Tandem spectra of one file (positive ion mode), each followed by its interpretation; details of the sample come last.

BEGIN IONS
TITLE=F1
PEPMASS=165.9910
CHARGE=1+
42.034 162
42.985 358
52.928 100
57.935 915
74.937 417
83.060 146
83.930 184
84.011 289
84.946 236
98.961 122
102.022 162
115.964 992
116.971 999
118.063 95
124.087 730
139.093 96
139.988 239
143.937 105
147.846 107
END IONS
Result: Reads as inorganic or metal-containing ion. (p = 0.80). tR 13.1 min. Collision energy 35.

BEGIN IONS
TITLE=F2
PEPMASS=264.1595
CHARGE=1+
70.065 64 C4H8N+
71.068 34
88.075 654 C4H10NO+
89.079 252
109.065 72 C7H9O+
110.068 71
114.091 25
121.065 225 C8H9O+
122.068 221
128.107 247 C7H14NO+
129.110 203
149.096 573 C10H13O+
150.099 999
178.094 39
END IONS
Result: Ion C15H22NO3+, likely [M+H]+ of C15H21NO3; structure open. (p = 0.96). tR 13.1 min. Collision energy 35.
Structure candidates for C15H21NO3 [M+H]+, most likely first: 1-(4-methoxyphenyl)-2-methyl-2-morpholin-4-ylpropan-1-one, COc1ccc(C(=O)C(C)(C)N2CCOCC2)cc1 0.27; 1-(3-methoxyphenyl)-2-methyl-2-morpholin-4-ylpropan-1-one, COc1cccc(C(=O)C(C)(C)N2CCOCC2)c1 0.05; 2-(4-methoxyphenyl)-2-methyl-1-morpholin-4-ylpropan-1-one, COc1ccc(C(C)(C)C(=O)N2CCOCC2)cc1 0.04; other 0.64

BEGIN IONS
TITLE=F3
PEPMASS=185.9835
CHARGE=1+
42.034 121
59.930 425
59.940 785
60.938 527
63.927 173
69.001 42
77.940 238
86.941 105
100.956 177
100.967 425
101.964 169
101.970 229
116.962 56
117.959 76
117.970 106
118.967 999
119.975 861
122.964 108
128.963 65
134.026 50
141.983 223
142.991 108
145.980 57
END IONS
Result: Reads as inorganic or metal-containing ion. (p = 0.80). tR 13.1 min. Collision energy 35.

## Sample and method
Organism or sample type: Homo sapiens
Instrument: Thermo Orbitrap Fusion Lumos Tribrid
Clinical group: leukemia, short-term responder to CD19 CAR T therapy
Time: day 28 after CAR T infusion
Treatment: CD19 CAR T cell therapy
Method: reversed-phase positive
Material: bone marrow serum
This injection: sample source: Bone marrow serum
Data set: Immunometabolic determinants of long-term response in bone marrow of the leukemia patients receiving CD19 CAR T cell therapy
